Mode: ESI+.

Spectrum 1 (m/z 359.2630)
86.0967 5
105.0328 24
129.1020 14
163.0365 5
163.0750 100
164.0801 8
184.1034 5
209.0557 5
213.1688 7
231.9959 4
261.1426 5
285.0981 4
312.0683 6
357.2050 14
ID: By mass alone: 129.1020 C6H13N2O+, 86.0967 C5H12N+. Formula: undetermined. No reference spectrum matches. RT = 44 s

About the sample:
Species: Homo sapiens
Instrument: maXis
Material: feces
Project: Danone fermentation study
